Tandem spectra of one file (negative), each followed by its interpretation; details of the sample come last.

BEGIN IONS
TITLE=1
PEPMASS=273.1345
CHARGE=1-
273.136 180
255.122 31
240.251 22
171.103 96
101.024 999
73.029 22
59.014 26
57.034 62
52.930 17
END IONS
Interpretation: Tentatively the lipid FA 13:2;O4 (C13H22O6, [M-H]-). Estimated probability 0.59. RT 7.3 min. Collision energy 30.
Peak assignments: 273.136 = C13H21O6- precursor | 171.103 = C9H15O3- | 101.024 = C4H5O3- | 57.034 = C3H5O-

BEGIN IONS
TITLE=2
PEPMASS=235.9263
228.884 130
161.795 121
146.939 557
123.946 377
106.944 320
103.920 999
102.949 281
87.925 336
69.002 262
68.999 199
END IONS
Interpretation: Likely inorganic or metal-containing ion. Estimated probability 0.80. RT 7.4 min. Collision energy 30.

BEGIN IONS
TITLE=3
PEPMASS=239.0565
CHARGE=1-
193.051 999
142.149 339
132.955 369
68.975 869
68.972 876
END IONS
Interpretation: Tentative composition C11H11O6-. Some main peaks are unassigned, so the spectrum may be mixed. RT 7.6 min. Collision energy 30.

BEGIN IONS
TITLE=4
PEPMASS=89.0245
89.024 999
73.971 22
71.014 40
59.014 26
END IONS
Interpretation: C3H5O3-; most likely C3H6O3 as [M-H]-. No structure assigned. Estimated probability 0.89. RT 7.6 min. Collision energy 30.
Peak assignments: 89.024 = C3H5O3- precursor | 71.014 = C3H3O2- loss of H2O | 59.014 = C2H3O2- loss of CH2O
Structure candidates for C3H6O3 [M-H]-, most likely first: 2-(hydroxymethyl)oxiran-2-ol, OCC1(O)CO1, p=30% | Glyceraldehyde, O=CC(O)CO, p=14% | Dihydroxyacetone, O=C(CO)CO, p=6% | other, p=50%

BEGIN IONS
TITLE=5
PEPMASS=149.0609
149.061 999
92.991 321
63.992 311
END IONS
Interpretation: Tentative composition C9H9O2-. This ion alone may not settle the call. RT 7.6 min. Collision energy 30.

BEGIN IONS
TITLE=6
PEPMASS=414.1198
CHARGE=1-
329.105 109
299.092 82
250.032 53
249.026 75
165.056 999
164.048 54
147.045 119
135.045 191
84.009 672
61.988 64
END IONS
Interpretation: Tentative composition C21H20NO8-. Estimated probability 0.51. RT 8.2 min. Collision energy 30.
Peak assignments: 299.092 = C17H15O5- | 165.056 = C9H9O3- | 147.045 = C9H7O2- | 135.045 = C8H7O2- | 84.009 = C3H2NO2-

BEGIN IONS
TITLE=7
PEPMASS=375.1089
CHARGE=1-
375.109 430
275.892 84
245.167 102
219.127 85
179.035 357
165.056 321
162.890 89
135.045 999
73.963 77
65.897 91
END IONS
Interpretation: Tentative composition C19H19O8-. Estimated probability 0.85. RT 8.2 min. Collision energy 30.
Peak assignments: 375.109 = C19H19O8- precursor | 179.035 = C9H7O4- | 165.056 = C9H9O3- | 135.045 = C8H7O2-

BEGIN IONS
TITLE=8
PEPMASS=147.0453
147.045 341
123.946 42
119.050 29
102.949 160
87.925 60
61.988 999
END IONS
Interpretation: Tentative composition C9H7O2-. Some main peaks are unassigned, so the spectrum may be mixed. The spectrum may be mixed. RT 8.2 min. Collision energy 30.

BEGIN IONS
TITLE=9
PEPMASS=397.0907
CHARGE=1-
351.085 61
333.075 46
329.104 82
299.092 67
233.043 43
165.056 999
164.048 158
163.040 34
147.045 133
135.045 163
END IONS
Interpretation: Tentative composition C19H18NaO8-. This ion alone may not settle the call. Estimated probability 0.84. RT 8.2 min. Collision energy 30.
Peak assignments: 351.085 = C18H16NaO6- loss of CH2O2 | 333.075 = C18H14NaO5- loss of CH2O2 + H2O | 329.104 = C18H17O6- loss of CHNaO2 | 299.092 = C17H15O5- loss of C2H3NaO3 | 233.043 = C10H10NaO5- | 165.056 = C9H9O3- | 164.048 = C9H8O3-• | 147.045 = C9H7O2- | 135.045 = C8H7O2-

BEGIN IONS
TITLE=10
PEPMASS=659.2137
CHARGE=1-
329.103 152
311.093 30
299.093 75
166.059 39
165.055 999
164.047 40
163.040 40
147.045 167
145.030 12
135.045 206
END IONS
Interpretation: Tentative composition C36H35O12-. Estimated probability 0.69. RT 8.2 min. Collision energy 30.
Peak assignments: 329.103 = C18H17O6- | 165.055 = C9H9O3- | 147.045 = C9H7O2- | 135.045 = C8H7O2-

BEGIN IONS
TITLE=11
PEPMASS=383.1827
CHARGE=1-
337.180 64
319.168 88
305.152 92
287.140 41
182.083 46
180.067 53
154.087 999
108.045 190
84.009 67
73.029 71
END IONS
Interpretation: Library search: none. No formula scored well. RT 8.2 min. Collision energy 30.

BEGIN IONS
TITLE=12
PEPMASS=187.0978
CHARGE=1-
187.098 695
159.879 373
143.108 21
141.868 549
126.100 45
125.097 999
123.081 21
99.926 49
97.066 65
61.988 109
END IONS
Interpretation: Ion formula C9H15O4-; adduct and structure open. RT 8.3 min. Collision energy 30.

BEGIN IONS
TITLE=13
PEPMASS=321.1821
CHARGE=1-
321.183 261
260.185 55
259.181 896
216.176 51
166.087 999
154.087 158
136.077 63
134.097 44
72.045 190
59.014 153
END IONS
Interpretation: C17H25N2O4-; most likely C17H26N2O4 as [M-H]-. No structure assigned. Estimated probability 0.86. RT 8.3 min. Collision energy 30.
Peak assignments: 321.183 = C17H25N2O4- precursor | 259.181 = C16H23N2O- loss of CH2O3 | 216.176 = C15H22N- | 166.087 = C9H12NO2- | 154.087 = C8H12NO2- | 136.077 = C8H10NO- | 134.097 = C9H12N- | 72.045 = C3H6NO- | 59.014 = C2H3O2-

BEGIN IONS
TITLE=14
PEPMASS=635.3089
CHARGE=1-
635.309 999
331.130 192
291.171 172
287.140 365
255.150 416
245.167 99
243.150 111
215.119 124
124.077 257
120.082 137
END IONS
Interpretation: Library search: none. No formula scored well. RT 8.5 min. Collision energy 30.

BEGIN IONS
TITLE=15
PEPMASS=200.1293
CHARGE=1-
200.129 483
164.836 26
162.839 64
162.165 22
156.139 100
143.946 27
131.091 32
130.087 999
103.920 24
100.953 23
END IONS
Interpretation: C10H18NO3-; most likely C10H19NO3 as [M-H]-. No structure assigned. Class: Carboxylic acids and derivatives. This scan alone may not settle the call. Estimated probability 0.92. RT 8.7 min. Collision energy 30.
Peak assignments: 200.129 = C10H18NO3- precursor | 156.139 = C9H18NO- loss of CO2 | 130.087 = C6H12NO2- loss of C4H6O
Structure candidates for C10H19NO3 [M-H]-, most likely first: C4:0 N-Acyl Leucine, CCCC(=O)NC(CC(C)C)C(=O)O, p=18% | N-butyryl-isoleucine, CCCC(=O)NC(C(=O)O)C(C)CC, p=4% | other, p=78%

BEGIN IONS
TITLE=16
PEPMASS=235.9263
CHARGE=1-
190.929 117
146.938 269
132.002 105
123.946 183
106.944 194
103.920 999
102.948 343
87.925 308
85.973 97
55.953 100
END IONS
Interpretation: Likely inorganic or metal-containing ion. Estimated probability 0.80. RT 8.7 min. Collision energy 30.

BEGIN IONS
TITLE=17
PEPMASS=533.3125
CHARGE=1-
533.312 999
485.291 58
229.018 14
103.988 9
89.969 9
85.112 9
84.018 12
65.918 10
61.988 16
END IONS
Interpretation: Tentative composition C30H45O8-. RT 8.9 min. Collision energy 30.

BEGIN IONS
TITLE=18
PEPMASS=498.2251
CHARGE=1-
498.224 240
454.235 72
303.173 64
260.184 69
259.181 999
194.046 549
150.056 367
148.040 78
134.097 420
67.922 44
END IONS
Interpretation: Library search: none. Ranked ion formulas (unconfirmed): C26H32N3O7- (78% of fragment height). If right, neutral C26H33N3O7, [M-H]-. Under C26H32N3O7-: fragments: 454.235 C25H32N3O5-, 259.181 C16H23N2O-, 194.046 C9H8NO4-, 150.056 C8H8NO2-, 148.040 C8H6NO2-, 134.097 C9H12N-. RT 9.1 min. Collision energy 30.

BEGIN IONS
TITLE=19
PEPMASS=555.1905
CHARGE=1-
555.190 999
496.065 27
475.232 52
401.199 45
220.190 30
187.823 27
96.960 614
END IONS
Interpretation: Tentative composition C26H35O11S-. Estimated probability 0.81. RT 9.1 min. Collision energy 30.
Peak assignments: 555.190 = C26H35O11S- precursor | 475.232 = C26H35O8- loss of SO3 | 96.960 = HO4S-

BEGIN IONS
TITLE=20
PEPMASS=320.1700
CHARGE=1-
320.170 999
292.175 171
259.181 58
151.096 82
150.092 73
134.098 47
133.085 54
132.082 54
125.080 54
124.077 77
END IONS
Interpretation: Ion formula C17H23N2O4-; adduct and structure open. The selected precursor is its M+1 isotope peak. RT 9.1 min. Collision energy 30.

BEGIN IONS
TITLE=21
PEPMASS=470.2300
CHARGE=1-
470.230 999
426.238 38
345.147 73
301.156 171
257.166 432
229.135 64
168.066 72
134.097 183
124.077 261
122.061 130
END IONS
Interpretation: C25H32N3O6-; most likely C25H33N3O6 as [M-H]-. No structure assigned. Estimated probability 0.84. RT 9.3 min. Collision energy 30.
Peak assignments: 470.230 = C25H32N3O6- precursor | 426.238 = C24H32N3O4- loss of CO2 | 301.156 = C17H21N2O3- | 257.166 = C16H21N2O- | 229.135 = C14H17N2O- | 168.066 = C8H10NO3- | 134.097 = C9H12N- | 124.077 = C7H10NO- | 122.061 = C7H8NO-

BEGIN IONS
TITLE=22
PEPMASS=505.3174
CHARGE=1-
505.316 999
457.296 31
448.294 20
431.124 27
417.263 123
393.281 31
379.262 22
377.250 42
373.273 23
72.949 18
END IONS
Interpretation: Tentative composition C29H45O7-. Estimated probability 0.87. RT 9.4 min. Collision energy 30.
Peak assignments: 505.316 = C29H45O7- precursor | 457.296 = C28H41O5- loss of CH4O2 | 417.263 = C25H37O5- loss of C4H8O2 | 393.281 = C27H37O2- | 373.273 = C24H37O3-

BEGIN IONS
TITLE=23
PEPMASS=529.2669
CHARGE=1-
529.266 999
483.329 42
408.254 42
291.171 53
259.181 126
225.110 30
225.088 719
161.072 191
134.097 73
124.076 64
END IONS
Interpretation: Tentative composition C26H42NO8S-. The selected precursor is its M+1 isotope peak. RT 9.4 min. Collision energy 30.

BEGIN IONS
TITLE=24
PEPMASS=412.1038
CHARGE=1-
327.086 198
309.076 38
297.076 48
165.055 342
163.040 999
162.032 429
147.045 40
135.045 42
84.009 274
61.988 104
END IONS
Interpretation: Tentative composition C21H18NO8-. Estimated probability 0.70. RT 9.4 min. Collision energy 30.
Peak assignments: 327.086 = C18H15O6- loss of C3H3NO2 | 297.076 = C17H13O5- | 165.055 = C9H9O3- | 163.040 = C9H7O3- | 162.032 = C9H6O3-• | 135.045 = C8H7O2- | 84.009 = C3H2NO2-

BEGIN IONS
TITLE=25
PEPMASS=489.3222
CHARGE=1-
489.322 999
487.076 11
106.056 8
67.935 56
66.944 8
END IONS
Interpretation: Tentative composition C29H45O6-. RT 9.4 min. Collision energy 30.

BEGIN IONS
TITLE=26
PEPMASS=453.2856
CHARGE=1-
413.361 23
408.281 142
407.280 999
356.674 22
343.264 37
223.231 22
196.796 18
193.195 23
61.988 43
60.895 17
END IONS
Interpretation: Ion formula C25H41O7-; adduct and structure open. Class: Steroids and steroid derivatives. This scan alone may not settle the call. Estimated probability 0.92. RT 9.5 min. Collision energy 30.
Peak assignments: 407.280 = C24H39O5- loss of CH2O2

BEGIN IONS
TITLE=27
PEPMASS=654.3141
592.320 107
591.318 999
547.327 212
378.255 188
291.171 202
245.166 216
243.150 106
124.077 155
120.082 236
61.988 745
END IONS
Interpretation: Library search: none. No formula scored well. RT 9.5 min. Collision energy 30.

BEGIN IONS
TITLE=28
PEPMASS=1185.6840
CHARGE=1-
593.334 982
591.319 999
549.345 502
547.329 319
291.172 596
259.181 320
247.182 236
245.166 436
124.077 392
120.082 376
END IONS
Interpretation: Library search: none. No formula scored well. RT 9.5 min. Collision energy 30.

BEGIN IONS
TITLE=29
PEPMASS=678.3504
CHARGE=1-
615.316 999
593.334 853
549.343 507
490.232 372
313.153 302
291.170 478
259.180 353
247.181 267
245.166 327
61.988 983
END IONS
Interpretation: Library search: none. No formula scored well. RT 9.5 min. Collision energy 30.

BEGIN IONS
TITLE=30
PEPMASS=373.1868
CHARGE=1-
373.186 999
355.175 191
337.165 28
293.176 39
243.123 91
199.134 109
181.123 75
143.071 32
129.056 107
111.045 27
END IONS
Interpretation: Ion formula C18H29O8-; adduct and structure open. Estimated probability 1.00. RT 9.5 min. Collision energy 30.
Peak assignments: 373.186 = C18H29O8- precursor | 337.165 = C18H25O6- loss of 2 H2O | 293.176 = C17H25O4- loss of CH4O4 | 243.123 = C12H19O5- | 199.134 = C11H19O3- | 181.123 = C11H17O2- | 143.071 = C7H11O3- | 129.056 = C6H9O3- | 111.045 = C6H7O2-

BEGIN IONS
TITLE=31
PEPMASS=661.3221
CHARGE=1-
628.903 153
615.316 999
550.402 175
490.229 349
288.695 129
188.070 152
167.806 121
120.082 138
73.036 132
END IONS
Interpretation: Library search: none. No formula scored well. Mass differences fit CH2O2 to 615.316. RT 9.5 min. Collision energy 30.

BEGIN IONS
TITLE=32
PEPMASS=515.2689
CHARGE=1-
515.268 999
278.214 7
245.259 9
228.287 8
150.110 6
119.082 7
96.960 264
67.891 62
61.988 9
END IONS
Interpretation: Tentative composition C26H43O8S-. Estimated probability 0.51. RT 9.7 min. Collision energy 30.
Peak assignments: 515.268 = C26H43O8S- precursor | 96.960 = HO4S-
Structure candidates for C26H44O8S [M-H]-, most likely first: CC(C=CC(C)C1CC(O)C2C3CC(O)C4(O)CC(O)CCC4(C)C3CCC12C)COS(=O)(=O)O, p=20% | other, p=80%

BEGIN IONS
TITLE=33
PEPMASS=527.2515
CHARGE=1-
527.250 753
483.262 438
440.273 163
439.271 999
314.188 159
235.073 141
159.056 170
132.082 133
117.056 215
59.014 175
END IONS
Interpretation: C26H40NO8S-; most likely C26H41NO8S as [M-H]-. No structure assigned. Class: Steroids and steroid derivatives. The selected precursor is its M+1 isotope peak. Estimated probability 0.83. RT 9.7 min. Collision energy 30.

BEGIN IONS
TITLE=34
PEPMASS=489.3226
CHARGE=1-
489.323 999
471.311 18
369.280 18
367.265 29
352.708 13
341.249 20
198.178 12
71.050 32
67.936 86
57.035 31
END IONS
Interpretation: Tentative composition C29H45O6-. Estimated probability 0.74. RT 9.9 min. Collision energy 30.
Peak assignments: 489.323 = C29H45O6- precursor | 471.311 = C29H43O5- loss of H2O | 369.280 = C25H37O2- | 367.265 = C25H35O2- | 341.249 = C23H33O2- | 71.050 = C4H7O- | 57.035 = C3H5O-

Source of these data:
Instrument: Thermo Scientific Q Exactive Plus
